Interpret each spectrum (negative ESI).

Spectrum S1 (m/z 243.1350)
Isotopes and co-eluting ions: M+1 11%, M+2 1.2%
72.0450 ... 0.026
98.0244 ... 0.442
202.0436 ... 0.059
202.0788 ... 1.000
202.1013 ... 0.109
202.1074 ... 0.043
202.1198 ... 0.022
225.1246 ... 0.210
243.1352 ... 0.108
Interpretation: Neutral losses: H2O to 225.1246. Formula: undetermined. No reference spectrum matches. Eluted at 12.2 min. Collision energy 25.

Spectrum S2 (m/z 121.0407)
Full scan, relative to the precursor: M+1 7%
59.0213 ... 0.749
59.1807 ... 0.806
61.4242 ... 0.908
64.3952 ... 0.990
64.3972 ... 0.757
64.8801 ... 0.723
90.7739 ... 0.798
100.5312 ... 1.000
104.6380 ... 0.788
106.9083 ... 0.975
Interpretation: The ion is C6H5N2O-. Possibly formed in the source. Eluted at 12.1 min. Collision energy 25.

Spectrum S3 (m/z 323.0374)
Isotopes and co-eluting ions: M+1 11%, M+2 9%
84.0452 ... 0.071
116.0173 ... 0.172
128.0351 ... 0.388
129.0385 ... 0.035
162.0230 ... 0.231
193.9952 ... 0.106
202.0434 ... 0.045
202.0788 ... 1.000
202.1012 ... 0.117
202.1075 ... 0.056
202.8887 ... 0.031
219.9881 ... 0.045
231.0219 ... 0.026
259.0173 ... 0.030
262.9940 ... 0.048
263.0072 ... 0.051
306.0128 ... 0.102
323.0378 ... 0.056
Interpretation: The ion is C10H15N2O6S2-. Eluted at 12.2 min. Collision energy 25.

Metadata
Organism: Homo sapiens
Mass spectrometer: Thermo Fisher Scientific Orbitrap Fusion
Preparation in this study: Milk and stool extracted with ice-cold methanol (stool in methanol:water 1:1, bead-beaten), diluted 1:10; reversed-phase Luna C18 LC, Orbitrap Fusion, positive and negative mode, 120,000 resolution.
Sample: clinical group: maternal vitamin D sufficient (25-D >45 ng/mL); material: infant stool; extract: methanol; vitamin d status: High; chromatography: Reversed phase; Phenomenex Luna C18 (100 mm x 1 mm, 3-micron, 100 angstrom Pore)
Study: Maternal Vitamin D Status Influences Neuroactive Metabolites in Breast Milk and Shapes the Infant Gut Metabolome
